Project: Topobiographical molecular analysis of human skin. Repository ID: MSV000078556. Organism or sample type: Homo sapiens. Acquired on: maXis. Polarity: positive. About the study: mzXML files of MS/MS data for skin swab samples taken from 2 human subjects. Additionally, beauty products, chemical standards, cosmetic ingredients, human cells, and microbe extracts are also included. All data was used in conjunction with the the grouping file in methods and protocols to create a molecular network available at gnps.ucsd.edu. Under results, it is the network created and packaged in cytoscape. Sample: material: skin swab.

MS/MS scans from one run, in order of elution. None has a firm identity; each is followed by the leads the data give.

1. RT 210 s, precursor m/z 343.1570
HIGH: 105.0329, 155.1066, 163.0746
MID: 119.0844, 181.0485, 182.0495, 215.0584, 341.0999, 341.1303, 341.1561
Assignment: [M+H]+ of C20H22O5; a weak lead is Di(propylene glycol) dibenzoate, CC(COCC(C)OC(=O)c1ccccc1)OC(=O)c1ccccc1 or something close to it.
Ranked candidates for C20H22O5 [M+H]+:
  Di(propylene glycol) dibenzoate, CC(COCC(C)OC(=O)c1ccccc1)OC(=O)c1ccccc1 0.43
  2-(2-benzoyloxypropoxy)propyl benzoate, CC(COC(=O)c1ccccc1)OCC(C)OC(=O)c1ccccc1 0.19
  3-(3-benzoyloxypropoxy)propyl benzoate, O=C(OCCCOCCCOC(=O)c1ccccc1)c1ccccc1 0.09
  not listed 0.29
Peak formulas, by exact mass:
  181.0485 C9H9O4+ (C11H14O lost)
  163.0746 C10H11O2+ (C10H12O3 lost)
  155.1066 C9H15O2+ (C11H8O3 lost)
  119.0844 C9H11+
  105.0329 C7H5O+

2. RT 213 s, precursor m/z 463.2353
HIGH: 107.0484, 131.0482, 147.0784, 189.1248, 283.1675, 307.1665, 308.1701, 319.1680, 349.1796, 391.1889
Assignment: Likely formula C25H34O8 ([M+H]+, ion C25H35O8+).
Ranked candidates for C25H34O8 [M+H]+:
  OCC1OC(OC(CCCCc2ccc(O)cc2)CCc2ccc(O)cc2)C(O)C(O)C1O 0.10
  not listed 0.90
Peak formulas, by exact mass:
  391.1889 C25H27O4+ (H8O4 lost)
  319.1680 C22H23O2+ (C3H12O6 lost)
  283.1675 C19H23O2+ (C6H12O6 lost)
  189.1248 C13H17O+
  147.0784 C10H11O+
  131.0482 C9H7O+
  107.0484 C7H7O+

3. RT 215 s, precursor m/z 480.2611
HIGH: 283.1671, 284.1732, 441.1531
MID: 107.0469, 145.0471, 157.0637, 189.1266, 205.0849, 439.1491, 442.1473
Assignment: Ion formula probably C25H38NO8+.
Ranked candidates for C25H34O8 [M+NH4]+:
  OCC1OC(OC(CCCCc2ccc(O)cc2)CCc2ccc(O)cc2)C(O)C(O)C1O 0.20
  not listed 0.80
Peak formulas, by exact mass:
  283.1671 C19H23O2+ (C6H15NO6 lost)
  205.0849 C12H13O3+
  189.1266 C13H17O+
  157.0637 C11H9O+
  145.0471 C6H9O4+
  107.0469 C7H7O+

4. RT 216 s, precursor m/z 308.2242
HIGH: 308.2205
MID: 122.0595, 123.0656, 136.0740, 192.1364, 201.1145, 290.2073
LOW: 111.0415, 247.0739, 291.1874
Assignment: Ion formula probably C18H30NO3+. This scan alone may not settle the call.
Peak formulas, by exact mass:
  308.2205 C18H30NO3+ precursor
  290.2073 C18H28NO2+ (H2O lost)
  192.1364 C12H18NO+ (C6H12O2 lost)
  136.0740 C8H10NO+ (C10H20O2 lost)
  122.0595 C7H8NO+ (C11H22O2 lost)
  111.0415 C6H7O2+ (C12H23NO lost)

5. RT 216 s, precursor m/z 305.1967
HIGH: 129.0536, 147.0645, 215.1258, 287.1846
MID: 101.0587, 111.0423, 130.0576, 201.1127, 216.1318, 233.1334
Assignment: Ion formula probably C15H29O6+.
Ranked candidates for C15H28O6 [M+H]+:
  CCCC(C(=O)OC(C)C(C)O)C(=O)OC(C)C(C)(C)O 0.15
  6-(dibutoxymethoxy)-6-oxohexanoic acid, CCCCOC(OCCCC)OC(=O)CCCCC(=O)O 0.04
  not listed 0.81
Peak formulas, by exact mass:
  287.1846 C15H27O5+ (H2O lost)
  215.1258 C11H19O4+ (C4H10O2 lost)
  201.1127 C10H17O4+ (C5H12O2 lost)
  147.0645 C6H11O4+ (C9H18O2 lost)
  129.0536 C6H9O3+ (C9H20O3 lost)
  111.0423 C6H7O2+ (C9H22O4 lost)
  101.0587 C5H9O2+

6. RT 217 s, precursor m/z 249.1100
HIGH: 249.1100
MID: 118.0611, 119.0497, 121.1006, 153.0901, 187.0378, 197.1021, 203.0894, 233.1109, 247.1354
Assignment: Ion formula C12H18NaO4+; adduct and structure open. This ion alone may not settle the call.

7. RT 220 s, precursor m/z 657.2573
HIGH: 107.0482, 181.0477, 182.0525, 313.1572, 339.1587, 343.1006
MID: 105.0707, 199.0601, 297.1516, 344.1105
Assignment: Ion formula probably C34H41O13+. This scan alone may not settle the call.
Peak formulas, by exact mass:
  343.1006 C15H19O9+
  339.1587 C21H23O4+
  313.1572 C23H21O+
  297.1516 C12H25O8+
  199.0601 C9H11O5+
  181.0477 C9H9O4+
  107.0482 C7H7O+
  105.0707 C8H9+

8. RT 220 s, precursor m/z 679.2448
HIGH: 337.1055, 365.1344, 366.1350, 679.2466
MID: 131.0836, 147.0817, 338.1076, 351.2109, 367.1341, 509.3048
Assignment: Ion formula probably C35H35N8O5S+.
Ranked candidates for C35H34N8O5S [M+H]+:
  [C-]#[N+]C(=Cc1cc2c(s1)-c1ccc(N(C)CCOC(=O)NCc3ccc(COc4nc(N)nc5nc[nH]c45)cc3)cc1C2(C)C)C(=O)OC 0.20
  COC(=O)C(C#N)=Cc1cc2c(s1)-c1ccc(N(C)CCOC(=O)NCc3ccc(COc4nc(N)nc5nc[nH]c45)cc3)cc1C2(C)C 0.13
  not listed 0.67
Peak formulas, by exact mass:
  679.2466 C35H35N8O5S+ precursor
  131.0836 C10H11+

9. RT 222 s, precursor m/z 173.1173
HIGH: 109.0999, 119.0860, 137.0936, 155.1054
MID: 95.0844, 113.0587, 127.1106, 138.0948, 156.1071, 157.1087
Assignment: Ion formula probably C9H17O3+. This scan alone may not settle the call.
Peak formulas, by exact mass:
  155.1054 C9H15O2+ (H2O lost)
  137.0936 C9H13O+ (2 H2O lost)
  127.1106 C8H15O+ (CH2O2 lost)
  119.0860 C9H11+ (3 H2O lost)
  113.0587 C6H9O2+ (C3H8O lost)
  109.0999 C8H13+ (CH2O2 + H2O lost)
  95.0844 C7H11+ (C2H6O3 lost)

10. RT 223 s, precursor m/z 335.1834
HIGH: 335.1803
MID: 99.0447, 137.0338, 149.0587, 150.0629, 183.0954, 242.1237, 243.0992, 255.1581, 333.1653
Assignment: Ion formula probably C17H28NaO5+. This ion alone may not settle the call.

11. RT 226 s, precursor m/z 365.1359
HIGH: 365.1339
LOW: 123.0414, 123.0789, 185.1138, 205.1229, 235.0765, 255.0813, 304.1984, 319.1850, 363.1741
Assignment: Ion formula probably C20H22NaO5+.

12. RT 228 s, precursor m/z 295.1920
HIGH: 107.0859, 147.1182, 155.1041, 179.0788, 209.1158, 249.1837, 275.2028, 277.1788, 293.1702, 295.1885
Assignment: Ion formula probably C17H27O4+.

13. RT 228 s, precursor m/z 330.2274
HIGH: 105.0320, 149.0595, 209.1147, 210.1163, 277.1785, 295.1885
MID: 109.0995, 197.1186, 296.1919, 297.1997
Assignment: Ion formula probably C17H32NO5+.
Peak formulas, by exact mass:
  295.1885 C17H27O4+ (H2O + NH3 lost)
  277.1785 C17H25O3+ (2 H2O + NH3 lost)
  149.0595 C9H9O2+ (C8H23NO3 lost)
  109.0995 C8H13+
  105.0320 C7H5O+

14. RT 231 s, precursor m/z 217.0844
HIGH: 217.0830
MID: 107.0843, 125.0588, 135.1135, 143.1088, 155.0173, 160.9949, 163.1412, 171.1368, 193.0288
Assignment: Ion formula C11H14NaO3+; adduct and structure open. This ion alone may not settle the call.

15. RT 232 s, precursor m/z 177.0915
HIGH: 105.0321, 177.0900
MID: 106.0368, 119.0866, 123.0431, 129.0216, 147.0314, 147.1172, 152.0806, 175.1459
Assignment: Ion formula probably C11H13O2+.
Ranked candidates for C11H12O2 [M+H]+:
  3-hydroxy-1-phenylpent-3-en-1-one, CC=C(O)CC(=O)c1ccccc1 0.14
  1-phenylpentane-1,3-dione, CCC(=O)CC(=O)c1ccccc1 0.03
  not listed 0.83
Peak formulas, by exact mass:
  177.0900 C11H13O2+ precursor
  123.0431 C7H7O2+ (C4H6 lost)
  119.0866 C9H11+ (C2H2O2 lost)
  105.0321 C7H5O+ (C4H8O lost)

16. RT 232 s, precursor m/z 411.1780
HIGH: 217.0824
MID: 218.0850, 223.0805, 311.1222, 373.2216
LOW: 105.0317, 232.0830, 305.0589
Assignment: Ion formula probably C22H28NaO6+.
Peak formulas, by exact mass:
  311.1222 C17H20NaO4+ (C5H8O2 lost)

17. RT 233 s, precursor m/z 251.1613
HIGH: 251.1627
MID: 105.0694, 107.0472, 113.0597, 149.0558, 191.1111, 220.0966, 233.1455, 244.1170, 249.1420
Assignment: Ion formula probably C15H23O3+. This scan alone may not settle the call.

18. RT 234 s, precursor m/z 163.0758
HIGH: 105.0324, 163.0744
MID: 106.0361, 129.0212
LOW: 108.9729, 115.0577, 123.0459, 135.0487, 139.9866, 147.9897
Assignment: Likely formula C10H10O2 ([M+H]+, ion C10H11O2+). This scan alone may not settle the call.
Ranked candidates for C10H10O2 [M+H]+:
  Benzoylacetone, CC(=O)CC(=O)c1ccccc1 0.31
  Allyl benzoate, C=CCOC(=O)c1ccccc1 0.08
  not listed 0.61
Peak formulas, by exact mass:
  163.0744 C10H11O2+ precursor
  105.0324 C7H5O+ (C3H6O lost)

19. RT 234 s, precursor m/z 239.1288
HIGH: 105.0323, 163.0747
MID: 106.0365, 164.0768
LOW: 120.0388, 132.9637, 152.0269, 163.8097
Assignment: Likely formula C13H18O4 ([M+H]+, ion C13H19O4+). This scan alone may not settle the call.
Ranked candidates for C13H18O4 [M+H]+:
  1-(2-hydroxypropoxy)propan-2-yl benzoate, CC(O)COCC(C)OC(=O)c1ccccc1 0.16
  1-(1-hydroxypropan-2-yloxy)propan-2-yl benzoate, CC(CO)OCC(C)OC(=O)c1ccccc1 0.07
  2-(2-hydroxypropoxy)propyl benzoate, CC(O)COC(C)COC(=O)c1ccccc1 0.07
  3-(3-hydroxypropoxy)propyl benzoate, O=C(OCCCOCCCO)c1ccccc1 0.05
  2-(1-hydroxypropan-2-yloxy)propyl benzoate, CC(CO)OC(C)COC(=O)c1ccccc1 0.04
  not listed 0.61
Peak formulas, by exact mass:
  163.0747 C10H11O2+ (C3H8O2 lost)
  105.0323 C7H5O+ (C6H14O3 lost)

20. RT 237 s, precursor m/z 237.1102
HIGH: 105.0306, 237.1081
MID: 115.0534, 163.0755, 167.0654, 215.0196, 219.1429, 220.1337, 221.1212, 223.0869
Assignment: Ion formula probably C13H17O4+. This scan alone may not settle the call.

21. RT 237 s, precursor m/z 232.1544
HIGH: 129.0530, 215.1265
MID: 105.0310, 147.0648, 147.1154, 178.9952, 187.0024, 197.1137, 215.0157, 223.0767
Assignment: Ion formula probably C11H22NO4+.
Peak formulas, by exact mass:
  215.1265 C11H19O4+ (NH3 lost)
  147.0648 C6H11O4+ (C5H11N lost)
  129.0530 C6H9O3+ (C5H13NO lost)

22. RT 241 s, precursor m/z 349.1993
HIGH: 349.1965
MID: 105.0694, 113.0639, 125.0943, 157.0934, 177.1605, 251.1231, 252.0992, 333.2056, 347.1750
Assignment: Ion formula probably C18H30NaO5+. This ion alone may not settle the call.

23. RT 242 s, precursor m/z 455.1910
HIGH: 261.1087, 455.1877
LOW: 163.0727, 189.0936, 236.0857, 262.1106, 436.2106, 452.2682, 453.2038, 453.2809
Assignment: [M+Na]+ of C20H32O10; best candidate, uncertain: 1,4,7,14,17,20-hexaoxacyclohexacosane-8,13,21,26-tetrone, O=C1CCCCC(=O)OCCOCCOC(=O)CCCCC(=O)OCCOCCO1. This ion alone may not settle the call.
Peak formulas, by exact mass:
  455.1877 C20H32NaO10+ precursor
  261.1087 C13H18NaO4+ (C7H14O6 lost)

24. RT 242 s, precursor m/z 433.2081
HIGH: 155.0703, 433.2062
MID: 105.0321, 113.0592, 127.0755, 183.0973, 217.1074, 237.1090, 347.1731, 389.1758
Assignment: Ion formula probably C20H33O10+. This scan alone may not settle the call.

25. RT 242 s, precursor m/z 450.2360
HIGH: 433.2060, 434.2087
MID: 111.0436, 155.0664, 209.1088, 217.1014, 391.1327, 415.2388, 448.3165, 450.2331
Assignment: Likely formula C20H32O10 ([M+NH4]+, ion C20H36NO10+). This scan alone may not settle the call.
Ranked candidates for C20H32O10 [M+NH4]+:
  1,4,7,14,17,20-hexaoxacyclohexacosane-8,13,21,26-tetrone, O=C1CCCCC(=O)OCCOCCOC(=O)CCCCC(=O)OCCOCCO1 0.38
  C1COC2COC3C(COC23)OCCOCCOC2COC3C(COC23)OCCO1 0.06
  not listed 0.56
Peak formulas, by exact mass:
  450.2331 C20H36NO10+ precursor
  433.2060 C20H33O10+ (NH3 lost)
  217.1014 C17H13+
  111.0436 C6H7O2+

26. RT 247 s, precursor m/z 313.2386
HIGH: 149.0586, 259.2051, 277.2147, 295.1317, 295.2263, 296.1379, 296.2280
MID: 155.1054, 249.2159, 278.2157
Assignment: Ion formula probably C18H33O4+.
Peak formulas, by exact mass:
  295.2263 C18H31O3+ (H2O lost)
  277.2147 C18H29O2+ (2 H2O lost)
  259.2051 C18H27O+ (3 H2O lost)
  155.1054 C9H15O2+ (C9H18O2 lost)
  149.0586 C9H9O2+ (C9H24O2 lost)

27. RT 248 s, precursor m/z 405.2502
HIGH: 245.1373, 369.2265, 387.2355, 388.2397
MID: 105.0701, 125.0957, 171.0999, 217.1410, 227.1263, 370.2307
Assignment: Ion formula probably C20H37O8+.
Peak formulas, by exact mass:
  387.2355 C20H35O7+ (H2O lost)
  369.2265 C20H33O6+ (2 H2O lost)
  245.1373 C12H21O5+ (C8H16O3 lost)
  227.1263 C12H19O4+ (C8H18O4 lost)
  217.1410 C11H21O4+ (C9H16O4 lost)
  171.0999 C9H15O3+
  125.0957 C8H13O+
  105.0701 C8H9+

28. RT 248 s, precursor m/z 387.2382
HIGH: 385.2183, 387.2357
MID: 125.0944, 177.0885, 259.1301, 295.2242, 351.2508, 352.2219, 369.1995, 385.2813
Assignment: Ion formula C20H35O7+; adduct and structure open. This ion alone may not settle the call.

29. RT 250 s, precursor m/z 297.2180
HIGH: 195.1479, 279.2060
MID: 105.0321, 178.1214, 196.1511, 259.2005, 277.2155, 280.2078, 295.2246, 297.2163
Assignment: Likely formula C16H28N2O3 ([M+H]+, ion C16H29N2O3+).
Peak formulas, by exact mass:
  297.2163 C16H29N2O3+ precursor
  279.2060 C16H27N2O2+ (H2O lost)
  259.2005 C13H27N2O3+ (C3H2 lost)
  195.1479 C11H19N2O+ (C5H10O2 lost)
  178.1214 C11H16NO+ (C5H13NO2 lost)
  105.0321 C7H5O+ (C9H24N2O2 lost)

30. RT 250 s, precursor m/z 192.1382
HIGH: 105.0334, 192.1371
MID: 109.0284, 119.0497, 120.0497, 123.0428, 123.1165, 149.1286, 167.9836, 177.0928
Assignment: Ion formula probably C12H18NO+. This scan alone may not settle the call.
Peak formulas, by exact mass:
  192.1371 C12H18NO+ precursor
  123.1165 C9H15+ (C3H3NO lost)
  119.0497 C8H7O+ (C4H11N lost)
  105.0334 C7H5O+ (C5H13N lost)

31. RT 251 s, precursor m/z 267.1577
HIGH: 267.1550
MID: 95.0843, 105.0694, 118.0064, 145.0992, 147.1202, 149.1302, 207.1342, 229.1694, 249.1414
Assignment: Ion formula probably C15H23O4+. This scan alone may not settle the call.

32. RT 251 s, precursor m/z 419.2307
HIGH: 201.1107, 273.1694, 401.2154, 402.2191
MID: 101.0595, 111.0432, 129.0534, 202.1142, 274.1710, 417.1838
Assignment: [M+H]+ of C20H34O9; best candidate, uncertain: (AA-BD)2 linear, O=C(O)CCCCC(=O)OCCCCOC(=O)CCCCC(=O)OCCCCO.
Ranked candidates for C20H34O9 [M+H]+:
  (AA-BD)2 linear, O=C(O)CCCCC(=O)OCCCCOC(=O)CCCCC(=O)OCCCCO 0.63
  not listed 0.37
Peak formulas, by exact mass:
  401.2154 C20H33O8+ (H2O lost)
  273.1694 C14H25O5+ (C6H10O4 lost)
  201.1107 C10H17O4+
  129.0534 C6H9O3+
  111.0432 C6H7O2+
  101.0595 C5H9O2+

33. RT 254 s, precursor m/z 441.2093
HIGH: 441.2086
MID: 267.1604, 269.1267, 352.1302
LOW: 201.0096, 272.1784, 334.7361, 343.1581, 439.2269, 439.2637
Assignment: Ion formula C20H34NaO9+; adduct and structure open. This ion alone may not settle the call.

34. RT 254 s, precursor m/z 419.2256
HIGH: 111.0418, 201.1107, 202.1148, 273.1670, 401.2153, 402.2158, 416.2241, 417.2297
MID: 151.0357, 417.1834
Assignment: [M+H]+ of C20H34O9; best candidate, uncertain: (AA-BD)2 linear, O=C(O)CCCCC(=O)OCCCCOC(=O)CCCCC(=O)OCCCCO. This scan alone may not settle the call.
Ranked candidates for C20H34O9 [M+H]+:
  (AA-BD)2 linear, O=C(O)CCCCC(=O)OCCCCOC(=O)CCCCC(=O)OCCCCO 0.59
  not listed 0.41
Peak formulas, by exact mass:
  401.2153 C20H33O8+ (H2O lost)
  273.1670 C14H25O5+ (C6H10O4 lost)
  201.1107 C10H17O4+
  111.0418 C6H7O2+
